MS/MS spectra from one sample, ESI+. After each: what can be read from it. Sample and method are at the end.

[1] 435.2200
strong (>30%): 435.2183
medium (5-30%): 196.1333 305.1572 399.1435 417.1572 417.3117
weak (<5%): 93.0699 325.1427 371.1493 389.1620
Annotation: Tentative composition C18H36NaO10+. This ion alone may not settle the call. Eluted at 271 s.

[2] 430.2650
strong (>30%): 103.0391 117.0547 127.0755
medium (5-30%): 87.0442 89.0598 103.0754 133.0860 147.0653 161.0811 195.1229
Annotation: Tentatively COCCOCCOCCOCCOCCOCCOCCOCC(=O)OC or a related isomer (C18H36O10, [M+NH4]+). Class: Carboxylic acids and derivatives. Eluted at 266 s.
Candidates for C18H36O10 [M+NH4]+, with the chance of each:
- COCCOCCOCCOCCOCCOCCOCCOCC(=O)OC 0.38
- COCCOCCOCCOCCOCCOCCOCCOCCC(=O)O 0.12
- COC(=O)CCOCCOCCOCCOCCOCCOCCOCCO 0.07
- none of these 0.43
Assigned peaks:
- 87.0442: C4H7O2+
- 89.0598: C4H9O2+
- 103.0391: C4H7O3+
- 103.0754: C5H11O2+
- 117.0547: C5H9O3+
- 127.0755: C7H11O2+
- 133.0860: C6H13O3+
- 147.0653: C6H11O4+
- 161.0811: C7H13O4+
- 195.1229: C8H19O5+

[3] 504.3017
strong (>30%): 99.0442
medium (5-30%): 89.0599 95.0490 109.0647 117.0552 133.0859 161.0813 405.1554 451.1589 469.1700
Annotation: C21H46NO12+; most likely C21H42O12 as [M+NH4]+. No structure assigned. Class: Carboxylic acids and derivatives. This scan alone may not settle the call. Eluted at 263 s.
Candidates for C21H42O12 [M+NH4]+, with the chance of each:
- O=C(O)CCOCCOCCOCCOCCOCCOCCOCCOCCOCCO 0.21
- O=C(CCOCCOCCOCCOCCOCCOCCOCCOCCO)OCCO (in silico) 0.06
- none of these 0.73
Assigned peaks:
- 89.0599: C4H9O2+
- 95.0490: C6H7O+
- 99.0442: C5H7O2+
- 109.0647: C7H9O+
- 117.0552: C5H9O3+
- 133.0859: C6H13O3+
- 161.0813: C7H13O4+

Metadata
Species named by the depositors: Coral reef
Study design: Exudates released by coral reef primary producers (two corals and three algal types) from Mo'orea were profiled by untargeted LC-MS/MS in incubation experiments. The design compares producer incubations with control seawater aquaria, in day and night incubations.
Material: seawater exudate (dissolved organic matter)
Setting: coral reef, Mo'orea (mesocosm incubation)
Project: IIN - Coral Reef Metabolites Moorea
Keywords: GNPS, iin, coral reef, Moorea
MassIVE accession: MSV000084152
